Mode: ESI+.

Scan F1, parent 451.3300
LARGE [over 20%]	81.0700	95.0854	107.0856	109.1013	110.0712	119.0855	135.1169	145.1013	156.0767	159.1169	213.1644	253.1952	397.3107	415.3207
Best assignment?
Small ions: 159.1169 C12H15+, 145.1013 C11H13+, 135.1169 C10H15+, 119.0855 C9H11+, 109.1013 C8H13+, 107.0856 C8H11+, 95.0854 C7H11+, 81.0700 C6H9+. No confident formula. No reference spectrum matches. RT = 209 s

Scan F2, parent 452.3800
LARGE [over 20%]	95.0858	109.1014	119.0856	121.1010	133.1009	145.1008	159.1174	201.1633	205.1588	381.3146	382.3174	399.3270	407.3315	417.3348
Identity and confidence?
Small ions: 159.1174 C12H15+, 145.1008 C11H13+, 133.1009 C10H13+, 121.1010 C9H13+, 119.0856 C9H11+, 109.1014 C8H13+, 95.0858 C7H11+. No confident formula. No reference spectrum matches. RT = 232 s

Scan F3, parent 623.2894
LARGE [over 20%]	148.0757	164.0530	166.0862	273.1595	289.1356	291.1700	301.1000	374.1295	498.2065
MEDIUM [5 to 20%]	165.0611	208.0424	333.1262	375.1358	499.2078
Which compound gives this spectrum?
Ion formula probably C33H43N4O6S+. RT = 239 s.
Annotated peaks: 498.2065 C26H32N3O5S+ | 374.1295 C19H22N2O4S+• | 291.1700 C16H23N2O3+ | 289.1356 C16H21N2OS+ | 273.1595 C16H21N2O2+ | 208.0424 C10H10NO2S+ | 166.0862 C9H12NO2+ | 164.0530 C9H10NS+ | 148.0757 C9H10NO+

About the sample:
Sample origin: Mus musculus
Mass spectrometer: Q Exactive
Preparation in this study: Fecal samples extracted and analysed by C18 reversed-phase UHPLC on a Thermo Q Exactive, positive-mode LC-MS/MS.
Strain: C57BL/6N
Latitude and longitude as deposited: 42.06 N, 87.67 W
Time: before sleep disruption
Method: C18 RP UHPLC, Q Exactive, positive mode
Treatment: control (no sleep disruption)
Medium: high-fat diet
Material: feces
Study: ONR MouseStudy
MassIVE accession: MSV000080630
